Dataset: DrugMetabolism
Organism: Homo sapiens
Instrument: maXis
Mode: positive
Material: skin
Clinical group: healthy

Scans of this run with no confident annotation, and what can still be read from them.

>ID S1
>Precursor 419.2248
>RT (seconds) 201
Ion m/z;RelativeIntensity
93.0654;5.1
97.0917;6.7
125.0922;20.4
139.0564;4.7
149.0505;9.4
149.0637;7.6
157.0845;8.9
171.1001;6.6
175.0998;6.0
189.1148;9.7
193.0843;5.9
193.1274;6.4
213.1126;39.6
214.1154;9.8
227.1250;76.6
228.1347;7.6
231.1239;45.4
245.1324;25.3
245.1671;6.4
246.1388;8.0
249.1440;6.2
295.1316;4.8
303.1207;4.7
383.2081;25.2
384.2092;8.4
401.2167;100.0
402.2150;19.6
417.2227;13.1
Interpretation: Ion formula probably C20H35O9+.
Peak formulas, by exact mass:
  157.0845 C8H13O3+
  171.1001 C9H15O3+
  193.0843 C11H13O3+
  213.1126 C11H17O4+
  227.1250 C12H19O4+ (C8H16O5 lost)
  231.1239 C11H19O5+ (C9H16O4 lost)
  303.1207 C17H19O5+ (C3H16O4 lost)
  383.2081 C20H31O7+ (2 H2O lost)
  401.2167 C20H33O8+ (H2O lost)

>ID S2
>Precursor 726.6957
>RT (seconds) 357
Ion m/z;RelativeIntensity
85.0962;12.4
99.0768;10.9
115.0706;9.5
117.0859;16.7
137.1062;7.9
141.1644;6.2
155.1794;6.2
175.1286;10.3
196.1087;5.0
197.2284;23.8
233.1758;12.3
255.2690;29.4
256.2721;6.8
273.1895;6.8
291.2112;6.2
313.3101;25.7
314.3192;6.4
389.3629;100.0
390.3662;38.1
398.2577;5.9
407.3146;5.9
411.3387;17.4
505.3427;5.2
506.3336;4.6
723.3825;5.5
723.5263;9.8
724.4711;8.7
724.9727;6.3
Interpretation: Ion formula probably C45H92NO5+.
Peak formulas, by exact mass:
  141.1644 C10H21+
  155.1794 C11H23+
  255.2690 C17H35O+
  313.3101 C20H41O2+
  389.3629 C23H49O4+

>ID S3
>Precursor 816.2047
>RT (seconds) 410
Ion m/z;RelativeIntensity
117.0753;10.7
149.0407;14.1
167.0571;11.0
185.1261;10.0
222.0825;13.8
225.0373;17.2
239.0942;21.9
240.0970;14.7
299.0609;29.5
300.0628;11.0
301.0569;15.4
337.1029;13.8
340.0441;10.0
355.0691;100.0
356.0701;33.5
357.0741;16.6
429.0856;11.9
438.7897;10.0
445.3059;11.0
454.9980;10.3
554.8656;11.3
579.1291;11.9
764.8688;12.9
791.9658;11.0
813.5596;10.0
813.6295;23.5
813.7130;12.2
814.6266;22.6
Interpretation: Reads as siloxane background ion. A better scan would help confirm this.
